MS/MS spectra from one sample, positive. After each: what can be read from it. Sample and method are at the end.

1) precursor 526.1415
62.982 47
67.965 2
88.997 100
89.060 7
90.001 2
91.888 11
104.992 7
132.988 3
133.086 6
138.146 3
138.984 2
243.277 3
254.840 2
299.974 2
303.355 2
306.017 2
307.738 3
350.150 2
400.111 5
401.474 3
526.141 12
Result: Small ions: 133.086 C6H13O3+, 89.060 C4H9O2+. No confident formula. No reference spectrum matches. RT 249 s.

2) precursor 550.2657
81.034 12 C5H5O+
81.070 12 C6H9+
93.070 10 C7H9+
95.013 27 C5H3O2+
95.049 22 C6H7O+
95.086 10 C7H11+
105.070 12 C8H9+
133.065 18 C9H9O+
133.101 9 C10H13+
135.081 11 C9H11O+
147.080 10 C10H11O+
159.080 9 C11H11O+
161.060 100 C10H9O2+
162.063 8
163.075 10 C10H11O2+
169.101 9 C13H13+
185.096 16 C13H13O+
187.076 14 C12H11O2+
203.107 8 C13H15O2+
243.102 10 C15H15O3+
341.211 10 C22H29O3+
369.206 12 C23H29O4+
Result: Ion C28H40NO10+, likely [M+NH4]+ of C28H36O10; structure open. Confidence 0.76. RT 254 s.
Candidates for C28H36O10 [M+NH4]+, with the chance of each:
  Nomilinic acid, CC(=O)OC(CC(=O)O)C1(C)C(C(C)(C)O)CC(=O)C2(C)C1CCC1(C)C(c3ccoc3)OC(=O)C3OC312: 0.34
  CC(=O)OC1CC2C(C)(C)OC(=O)CC(O)C2(C)C2C(O)CC3(C)C(c4ccoc4)OC(=O)C4OC43C12C: 0.03
  not listed: 0.63

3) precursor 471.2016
57.034 12 C3H5O+
59.050 100 C3H7O+
85.064 8 C5H9O+
87.044 27 C4H7O2+
88.047 7
91.887 7
91.890 11
95.013 14 C5H3O2+
115.076 8 C6H11O2+
117.091 36 C6H13O2+
147.117 7 C11H15+
161.060 42 C10H9O2+
175.133 10 C9H19O3+
190.834 7
204.824 6
213.092 7 C14H13O2+
243.931 7
274.710 7
320.818 7
373.319 7
374.329 7
437.819 6
Result: Tentative composition C26H31O8+. Confidence 0.66. RT 255 s.

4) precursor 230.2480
57.070 16 C4H9+
62.060 8 C2H8NO+
67.055 5 C5H7+
71.086 4 C5H11+
81.070 4 C6H9+
83.086 6 C6H11+
84.089 4
91.889 5
95.086 9 C7H11+
96.089 7
97.065 6
97.101 6 C7H13+
109.101 5 C8H13+
110.105 4
121.101 5
149.133 4
176.152 5
194.162 5
212.165 6
212.237 20 C14H30N+ (H2O lost)
213.240 5
230.248 100 C14H32NO+ (precursor)
Result: Ion C14H32NO+, likely [M+H]+ of C14H31NO; structure open. Confidence 0.81. RT 258 s.

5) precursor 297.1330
57.944 4
67.074 5
69.034 5 C4H5O+
81.070 5 C6H9+
87.044 6 C4H7O2+
90.977 8
91.889 9
95.086 11 C7H11+
105.070 5 C8H9+
121.101 8 C9H13+
123.081 9 C8H11O+
123.117 8 C9H15+
133.065 100 C9H9O+
134.069 13
161.133 7 C12H17+
232.928 10
279.233 15
284.883 5
291.798 5
Result: Tentative composition C15H21O6+. Confidence 0.51. RT 273 s.

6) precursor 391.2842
57.070 11 C4H9+
71.086 15 C5H11+
85.029 10 C4H5O2+
95.086 9 C7H11+
107.086 10 C8H11+
109.101 9 C8H13+
133.101 8 C10H13+
145.101 50 C11H13+
147.117 12 C11H15+
149.023 100 C8H5O3+
149.133 20 C11H17+
161.132 9 C12H17+
199.149 12 C15H19+
201.164 8 C15H21+
213.164 9 C16H21+
215.179 11 C16H23+
309.258 64 C23H33+ (CH6O4 lost)
310.261 16
337.253 12 C24H33O+ (3 H2O lost)
355.263 29 C24H35O2+ (2 H2O lost)
356.266 9
373.274 12 C24H37O3+ (H2O lost)
Result: [M+H]+ of C24H38O4; probably 12-Ketolithocholic acid, CC(CCC(=O)O)C1CCC2C3CCC4CC(O)CCC4(C)C3CC(=O)C12C or a near isomer. Confidence 0.75. RT 279 s.
Candidates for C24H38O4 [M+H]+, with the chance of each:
  12-Ketolithocholic acid, CC(CCC(=O)O)C1CCC2C3CCC4CC(O)CCC4(C)C3CC(=O)C12C: 0.28
  3beta-Hydroxy-11-oxo-5beta-cholan-24-oic Acid, CC(CCC(=O)O)C1CCC2C3CCC4CC(O)CCC4(C)C3C(=O)CC12C: 0.12
  3alpha,7beta-Dihydroxy-5beta-chol-22-en-24-oic Acid, CC(C=CC(=O)O)C1CCC2C3C(O)CC4CC(O)CCC4(C)C3CCC12C: 0.06
  7beta-Hydroxy-12-oxo-5beta-cholan-24-oic Acid, CC(CCC(=O)O)C1CCC2C3C(O)CC4CCCCC4(C)C3CC(=O)C12C: 0.05
  not listed: 0.49

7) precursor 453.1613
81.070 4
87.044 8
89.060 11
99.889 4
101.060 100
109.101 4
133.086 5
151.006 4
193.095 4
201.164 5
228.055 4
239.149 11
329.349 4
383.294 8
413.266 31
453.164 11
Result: Small ions: 133.086 C6H13O3+, 101.060 C5H9O2+, 89.060 C4H9O2+, 87.044 C4H7O2+. No confident formula. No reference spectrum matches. RT 284 s.

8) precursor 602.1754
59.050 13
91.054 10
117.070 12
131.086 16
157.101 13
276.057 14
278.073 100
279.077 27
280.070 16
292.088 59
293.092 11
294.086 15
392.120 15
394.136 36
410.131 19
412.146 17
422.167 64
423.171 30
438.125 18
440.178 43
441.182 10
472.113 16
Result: Small ions: 157.101 C12H13+, 131.086 C10H11+, 117.070 C9H9+, 91.054 C7H7+, 59.050 C3H7O+. No confident formula. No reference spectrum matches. RT 307 s.

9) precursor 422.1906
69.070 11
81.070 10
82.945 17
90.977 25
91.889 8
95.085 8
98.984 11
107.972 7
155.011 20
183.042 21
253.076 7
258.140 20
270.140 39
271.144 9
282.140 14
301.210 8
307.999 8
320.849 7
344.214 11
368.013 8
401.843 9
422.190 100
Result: Small ions: 95.085 C7H11+, 81.070 C6H9+, 69.070 C5H9+. No confident formula. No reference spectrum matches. RT 317 s.

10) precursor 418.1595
90.977 5
95.085 4 C7H11+
161.107 4 C10H13N2+
165.091 6 C10H13O2+
241.101 24
241.114 5 C15H14FN2+
242.108 3
254.109 17 C15H13FN3+
255.113 5
256.124 7 C15H15FN3+
257.131 5 C12H21N2O2S+
268.124 14 C16H15FN3+
269.132 31 C13H21N2O2S+
282.140 19 C17H17FN3+
283.143 6
296.156 32 C18H19FN3+
297.159 6
324.151 20 C19H19FN3O+ (C2H6O2S lost)
325.154 4
338.166 6 C20H21FN3O+ (CH4O2S lost)
340.181 9
418.159 100 C21H25FN3O3S+ (precursor)
Result: Tentative composition C21H25FN3O3S+. Confidence 0.67. RT 321 s.

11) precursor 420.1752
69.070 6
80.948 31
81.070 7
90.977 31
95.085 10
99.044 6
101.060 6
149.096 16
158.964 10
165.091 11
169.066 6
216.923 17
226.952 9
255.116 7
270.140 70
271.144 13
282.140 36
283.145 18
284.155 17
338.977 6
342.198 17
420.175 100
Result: Small ions: 165.091 C10H13O2+, 149.096 C10H13O+, 101.060 C5H9O2+, 99.044 C5H7O2+, 95.085 C7H11+, 81.070 C6H9+, 69.070 C5H9+. Candidate ion formulas, none certain: C21H27FN3O3S+ 0.12. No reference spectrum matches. RT 330 s.

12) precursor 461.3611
57.070 8 C4H9+
69.070 12 C5H9+
81.070 12 C6H9+
83.086 10 C6H11+
95.086 16 C7H11+
97.101 7 C7H13+
109.101 8 C8H13+
123.117 8 C9H15+
149.096 78 C10H13O+
164.083 15 C10H12O2+•
165.091 100 C10H13O2+
166.095 13
179.071 7 C10H11O3+
191.107 10 C12H15O2+
201.128 7 C14H17O+
203.107 6 C13H15O2+
205.123 15 C13H17O2+
219.138 42 C14H19O2+
220.142 8
415.354 6
443.350 7
461.360 8 C29H49O4+ (precursor)
Result: Ion C29H49O4+, likely [M+H]+ of C29H48O4; structure open. Confidence 0.85. RT 424 s.
Candidates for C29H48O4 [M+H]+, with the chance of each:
  13'-carboxy-alpha-tocopherol, Cc1c(C)c2c(c(C)c1O)CCC(C)(CCCC(C)CCCC(C)CCCC(C)C(=O)O)O2: 0.25
  CC(=CCCC(C)(O)CCc1c(C)c(O)c(C)c(C)c1O)CCC=C(C)CCCC(C)(C)O: 0.04
  not listed: 0.71
